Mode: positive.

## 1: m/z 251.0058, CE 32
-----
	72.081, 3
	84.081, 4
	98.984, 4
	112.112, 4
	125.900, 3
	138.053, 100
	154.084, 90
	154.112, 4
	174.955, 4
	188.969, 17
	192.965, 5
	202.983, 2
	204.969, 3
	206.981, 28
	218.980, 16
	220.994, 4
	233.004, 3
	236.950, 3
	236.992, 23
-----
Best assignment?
Reads as inorganic or metal-containing ion. This scan alone may not settle the call. The spectrum may be mixed. tR 306 s.

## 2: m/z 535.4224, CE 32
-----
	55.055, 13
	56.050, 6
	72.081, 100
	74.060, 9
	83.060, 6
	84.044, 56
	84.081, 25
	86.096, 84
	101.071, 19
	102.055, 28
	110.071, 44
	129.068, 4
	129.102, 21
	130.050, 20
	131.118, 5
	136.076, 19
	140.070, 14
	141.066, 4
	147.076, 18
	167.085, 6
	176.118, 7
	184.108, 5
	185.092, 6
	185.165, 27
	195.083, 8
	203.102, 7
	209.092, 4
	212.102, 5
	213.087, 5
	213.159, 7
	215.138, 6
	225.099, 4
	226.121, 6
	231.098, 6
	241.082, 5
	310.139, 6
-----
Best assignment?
Tentative composition C30H55N4O4+. This scan alone may not settle the call. The spectrum may be mixed. tR 306 s.
Peak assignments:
m/z 55.055 C4H7+
m/z 56.050 C3H6N+
m/z 72.081 C4H10N+
m/z 74.060 C3H8NO+
m/z 83.060 C4H7N2+
m/z 84.044 C4H6NO+
m/z 84.081 C5H10N+
m/z 86.096 C5H12N+
m/z 101.071 C4H9N2O+
m/z 102.055 C4H8NO2+
m/z 110.071 C5H8N3+
m/z 129.102 C6H13N2O+
m/z 130.050 C5H8NO3+
m/z 131.118 C6H15N2O+
m/z 136.076 C8H10NO+
m/z 140.070 C7H10NO2+
m/z 147.076 C5H11N2O3+
m/z 167.085 C13H11+
m/z 176.118 C10H14N3+
m/z 184.108 C8H14N3O2+
m/z 185.092 C8H13N2O3+
m/z 185.165 C10H21N2O+
m/z 209.092 C10H13N2O3+
m/z 213.087 C9H13N2O4+
m/z 213.159 C11H21N2O2+
m/z 215.138 C10H19N2O3+

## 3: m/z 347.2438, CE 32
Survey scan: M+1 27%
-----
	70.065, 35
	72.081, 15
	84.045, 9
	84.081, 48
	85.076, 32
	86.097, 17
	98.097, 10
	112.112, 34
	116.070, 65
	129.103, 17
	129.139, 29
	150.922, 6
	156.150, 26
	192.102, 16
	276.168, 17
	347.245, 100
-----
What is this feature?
Tentative formulas, best first: C19H31N4O2+, score 0.66. The first would be C19H30N4O2 as [M+H]+. If C19H31N4O2+: assigned ions: 192.102 C11H14NO2+, 156.150 C8H18N3+, 129.139 C7H17N2+, 129.103 C6H13N2O+, 116.070 C5H10NO2+, 112.112 C7H14N+, 98.097 C6H12N+, 86.097 C5H12N+, 85.076 C4H9N2+, 84.081 C5H10N+, 84.045 C4H6NO+, 72.081 C4H10N+, 70.065 C4H8N+. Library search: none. tR 309 s.

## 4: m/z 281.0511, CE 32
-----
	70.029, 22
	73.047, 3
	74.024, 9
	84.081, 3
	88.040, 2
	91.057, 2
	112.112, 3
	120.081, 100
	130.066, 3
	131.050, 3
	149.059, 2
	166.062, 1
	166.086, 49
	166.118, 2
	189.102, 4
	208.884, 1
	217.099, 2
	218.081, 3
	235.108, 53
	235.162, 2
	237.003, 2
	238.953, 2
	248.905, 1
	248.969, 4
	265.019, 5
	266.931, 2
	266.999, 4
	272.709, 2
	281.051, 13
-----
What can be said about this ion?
Reads as siloxane background ion. This scan alone may not settle the call. tR 303 s.

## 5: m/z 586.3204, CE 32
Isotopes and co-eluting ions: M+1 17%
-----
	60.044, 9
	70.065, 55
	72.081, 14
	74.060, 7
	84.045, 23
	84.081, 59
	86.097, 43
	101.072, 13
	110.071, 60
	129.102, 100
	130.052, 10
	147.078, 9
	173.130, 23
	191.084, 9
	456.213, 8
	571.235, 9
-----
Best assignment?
C25H44N7O9+; most likely C25H43N7O9 as [M+H]+. No structure assigned. This scan alone may not settle the call. tR 313 s.
Peak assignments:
m/z 60.044 C2H6NO+
m/z 70.065 C4H8N+
m/z 72.081 C4H10N+
m/z 74.060 C3H8NO+
m/z 84.045 C4H6NO+
m/z 84.081 C5H10N+
m/z 86.097 C5H12N+
m/z 101.072 C4H9N2O+
m/z 110.071 C5H8N3+
m/z 129.102 C6H13N2O+

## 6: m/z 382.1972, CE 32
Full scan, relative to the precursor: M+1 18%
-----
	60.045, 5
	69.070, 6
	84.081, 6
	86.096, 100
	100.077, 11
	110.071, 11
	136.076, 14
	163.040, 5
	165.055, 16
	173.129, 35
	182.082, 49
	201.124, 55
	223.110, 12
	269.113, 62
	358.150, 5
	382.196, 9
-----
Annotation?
Tentatively Ile-Ser-Tyr, CCC(C)C(N)C(=O)NC(CO)C(=O)NC(Cc1ccc(O)cc1)C(=O)O or a related isomer (C18H27N3O6, [M+H]+). Class: Polypeptides. tR 302 s.
Peak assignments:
m/z 60.045 C2H6NO+
m/z 69.070 C5H9+
m/z 84.081 C5H10N+
m/z 86.096 C5H12N+
m/z 100.077 C5H10NO+
m/z 110.071 C5H8N3+
m/z 136.076 C8H10NO+
m/z 163.040 C9H7O3+
m/z 165.055 C9H9O3+
m/z 173.129 C8H17N2O2+
m/z 182.082 C9H12NO3+
m/z 201.124 C9H17N2O3+
m/z 269.113 C12H17N2O5+
m/z 382.196 C18H28N3O6+ precursor
Ranked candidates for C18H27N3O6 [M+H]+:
Ile-Ser-Tyr, CCC(C)C(N)C(=O)NC(CO)C(=O)NC(Cc1ccc(O)cc1)C(=O)O (54%)
other (46%)

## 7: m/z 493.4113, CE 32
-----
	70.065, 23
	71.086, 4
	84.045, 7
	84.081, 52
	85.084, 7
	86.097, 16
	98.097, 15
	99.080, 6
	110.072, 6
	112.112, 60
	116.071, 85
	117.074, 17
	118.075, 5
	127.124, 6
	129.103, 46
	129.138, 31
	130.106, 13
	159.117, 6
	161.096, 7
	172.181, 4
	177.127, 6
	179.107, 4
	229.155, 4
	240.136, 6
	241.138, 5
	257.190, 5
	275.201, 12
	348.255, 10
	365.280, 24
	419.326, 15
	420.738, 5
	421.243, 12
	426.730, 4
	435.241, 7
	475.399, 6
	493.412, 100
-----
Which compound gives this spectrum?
Low-mass fragments fit 159.117 C12H15+, 129.103 C6H13N2O+, 116.071 C5H10NO2+, 112.112 C7H14N+, 99.080 C6H11O+, 98.097 C6H12N+, 86.097 C5H12N+, 84.081 C5H10N+, 84.045 C4H6NO+, 71.086 C5H11+, 70.065 C4H8N+. Often a marker: 86.097 (leucine or isoleucine immonium), 84.081 (lysine or pipecolate immonium), 70.065 (proline immonium); isomers are possible. Tentative formulas, best first: C28H53N4O3+, score 0.26. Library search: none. The spectrum may be mixed. tR 310 s.

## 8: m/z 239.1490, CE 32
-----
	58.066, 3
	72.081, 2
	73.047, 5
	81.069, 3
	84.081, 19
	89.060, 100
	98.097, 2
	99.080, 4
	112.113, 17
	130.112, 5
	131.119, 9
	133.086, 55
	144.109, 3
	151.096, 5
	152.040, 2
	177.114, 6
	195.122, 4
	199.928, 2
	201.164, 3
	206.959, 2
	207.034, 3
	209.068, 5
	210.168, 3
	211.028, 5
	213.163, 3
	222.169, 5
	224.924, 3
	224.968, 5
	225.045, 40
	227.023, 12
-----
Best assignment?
Low-mass fragments fit 133.086 C6H13O3+, 112.113 C7H14N+, 89.060 C4H9O2+, 84.081 C5H10N+. Often a marker: 133.086 (polyethylene glycol unit), 89.060 (polyethylene glycol unit), 84.081 (lysine or pipecolate immonium); isomers are possible. No confident formula. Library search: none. The spectrum may be mixed. tR 311 s.

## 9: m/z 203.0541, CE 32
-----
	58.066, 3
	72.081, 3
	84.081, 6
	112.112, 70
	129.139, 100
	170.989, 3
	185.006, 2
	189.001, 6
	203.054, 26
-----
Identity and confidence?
No confident formula. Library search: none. The spectrum may be mixed. tR 305 s.

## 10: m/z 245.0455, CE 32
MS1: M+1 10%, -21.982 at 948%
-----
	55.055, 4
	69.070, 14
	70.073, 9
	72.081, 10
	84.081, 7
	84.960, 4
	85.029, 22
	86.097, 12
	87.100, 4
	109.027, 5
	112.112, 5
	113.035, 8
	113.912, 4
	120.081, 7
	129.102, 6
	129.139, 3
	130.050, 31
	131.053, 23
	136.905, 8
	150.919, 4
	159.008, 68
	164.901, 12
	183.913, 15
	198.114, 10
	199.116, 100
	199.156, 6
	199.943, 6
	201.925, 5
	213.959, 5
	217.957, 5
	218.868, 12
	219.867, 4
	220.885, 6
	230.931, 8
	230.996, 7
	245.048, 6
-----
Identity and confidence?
Low-mass fragments fit 130.050 C5H8NO3+, 113.035 C4H5N2O2+, 84.081 C5H10N+. No confident formula. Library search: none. tR 302 s.

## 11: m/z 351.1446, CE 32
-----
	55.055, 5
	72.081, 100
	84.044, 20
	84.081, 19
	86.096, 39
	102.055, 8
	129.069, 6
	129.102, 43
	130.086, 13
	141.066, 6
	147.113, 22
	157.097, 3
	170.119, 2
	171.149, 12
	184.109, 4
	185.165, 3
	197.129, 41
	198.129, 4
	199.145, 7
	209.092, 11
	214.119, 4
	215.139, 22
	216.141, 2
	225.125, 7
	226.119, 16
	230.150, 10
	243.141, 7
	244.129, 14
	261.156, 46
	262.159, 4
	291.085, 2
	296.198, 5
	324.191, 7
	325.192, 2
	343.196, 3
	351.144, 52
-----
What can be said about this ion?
Low-mass fragments fit 171.149 C9H19N2O+, 147.113 C6H15N2O2+, 141.066 C6H9N2O2+, 130.086 C6H12NO2+, 129.102 C6H13N2O+, 102.055 C4H8NO2+, 86.096 C5H12N+, 84.081 C5H10N+, 84.044 C4H6NO+, 72.081 C4H10N+. Often a marker: 86.096 (leucine or isoleucine immonium), 84.081 (lysine or pipecolate immonium), 84.044 (glutamate or glutamine fragment); isomers are possible. Tentative formulas, best first: C11H23N6O5S+, score 0.12. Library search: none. The spectrum may be mixed. tR 312 s.

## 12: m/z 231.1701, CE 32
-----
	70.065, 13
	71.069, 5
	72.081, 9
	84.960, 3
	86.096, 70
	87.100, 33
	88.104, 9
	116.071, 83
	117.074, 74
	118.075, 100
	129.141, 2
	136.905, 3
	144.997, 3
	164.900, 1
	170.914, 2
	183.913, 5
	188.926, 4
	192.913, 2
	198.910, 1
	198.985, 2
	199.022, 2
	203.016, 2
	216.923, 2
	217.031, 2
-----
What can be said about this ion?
Low-mass fragments fit 116.071 C5H10NO2+, 86.096 C5H12N+, 72.081 C4H10N+, 70.065 C4H8N+. Often a marker: 86.096 (leucine or isoleucine immonium); isomers are possible. No confident formula. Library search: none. The spectrum may be mixed. tR 303 s.

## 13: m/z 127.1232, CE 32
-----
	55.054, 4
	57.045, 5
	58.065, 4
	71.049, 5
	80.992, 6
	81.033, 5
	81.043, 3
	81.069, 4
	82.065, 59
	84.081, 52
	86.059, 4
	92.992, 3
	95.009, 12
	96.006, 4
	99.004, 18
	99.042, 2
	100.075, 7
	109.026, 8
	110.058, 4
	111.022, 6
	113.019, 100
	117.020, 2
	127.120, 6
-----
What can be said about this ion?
Tentative composition C7H15N2+. The call may need more than this one scan. The spectrum may be mixed. tR 308 s.

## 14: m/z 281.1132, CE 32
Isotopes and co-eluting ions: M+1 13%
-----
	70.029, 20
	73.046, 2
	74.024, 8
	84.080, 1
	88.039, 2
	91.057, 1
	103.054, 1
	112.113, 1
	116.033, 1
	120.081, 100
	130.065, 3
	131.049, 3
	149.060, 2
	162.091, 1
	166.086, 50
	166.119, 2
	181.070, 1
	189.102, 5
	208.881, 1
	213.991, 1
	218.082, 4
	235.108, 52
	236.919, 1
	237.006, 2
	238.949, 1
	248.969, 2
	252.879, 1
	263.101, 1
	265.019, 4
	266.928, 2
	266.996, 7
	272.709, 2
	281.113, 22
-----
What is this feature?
[M+H]+ of C13H16N2O5; best candidate, uncertain: beta-aspartyl-phenylalanine, NC(CC(=O)NC(Cc1ccccc1)C(=O)O)C(=O)O. tR 304 s.
Peak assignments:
m/z 70.029 C3H4NO+
m/z 74.024 C2H4NO2+
m/z 120.081 C8H10N+
m/z 166.086 C9H12NO2+
m/z 189.102 C11H13N2O+ (loss of C2H4O4)
m/z 235.108 C12H15N2O3+ (loss of CH2O2)
m/z 281.113 C13H17N2O5+ precursor
Ranked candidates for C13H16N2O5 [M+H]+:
beta-aspartyl-phenylalanine, NC(CC(=O)NC(Cc1ccccc1)C(=O)O)C(=O)O (61%)
Asp-Phe, NC(CC(=O)O)C(=O)NC(Cc1ccccc1)C(=O)O (5%)
other (34%)

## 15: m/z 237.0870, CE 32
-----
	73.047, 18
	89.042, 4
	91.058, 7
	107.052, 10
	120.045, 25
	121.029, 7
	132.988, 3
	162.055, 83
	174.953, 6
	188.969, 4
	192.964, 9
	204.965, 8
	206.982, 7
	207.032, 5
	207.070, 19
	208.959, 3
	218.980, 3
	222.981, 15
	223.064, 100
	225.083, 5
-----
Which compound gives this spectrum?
Reads as siloxane background ion. The spectrum may be mixed. tR 304 s.

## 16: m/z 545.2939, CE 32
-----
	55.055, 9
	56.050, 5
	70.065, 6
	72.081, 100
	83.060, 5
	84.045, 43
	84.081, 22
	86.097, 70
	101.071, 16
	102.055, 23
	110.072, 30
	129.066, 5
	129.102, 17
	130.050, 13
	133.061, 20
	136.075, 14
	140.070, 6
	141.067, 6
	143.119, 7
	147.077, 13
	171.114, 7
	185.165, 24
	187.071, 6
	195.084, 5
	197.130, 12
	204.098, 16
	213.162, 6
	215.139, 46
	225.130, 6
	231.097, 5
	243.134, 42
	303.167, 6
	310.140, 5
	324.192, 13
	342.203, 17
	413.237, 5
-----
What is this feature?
Low-mass fragments fit 147.077 C5H11N2O3+, 136.075 C8H10NO+, 130.050 C5H8NO3+, 129.102 C6H13N2O+, 110.072 C5H8N3+, 102.055 C4H8NO2+, 101.071 C4H9N2O+, 86.097 C5H12N+, 84.081 C5H10N+, 84.045 C4H6NO+, 72.081 C4H10N+, 70.065 C4H8N+, 55.055 C4H7+. Often a marker: 110.072 (histidine immonium), 86.097 (leucine or isoleucine immonium), 84.081 (lysine or pipecolate immonium); isomers are possible. Tentative formulas, best first: C23H41N6O9+, score 0.13. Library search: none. The spectrum may be mixed. tR 310 s.

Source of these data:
Species: Homo sapiens
Acquired on: Thermo Q Exactive HF-X Orbitrap
Clinical group: low semen quality
Birth outcome: Not-live birth
Material: seminal plasma
Run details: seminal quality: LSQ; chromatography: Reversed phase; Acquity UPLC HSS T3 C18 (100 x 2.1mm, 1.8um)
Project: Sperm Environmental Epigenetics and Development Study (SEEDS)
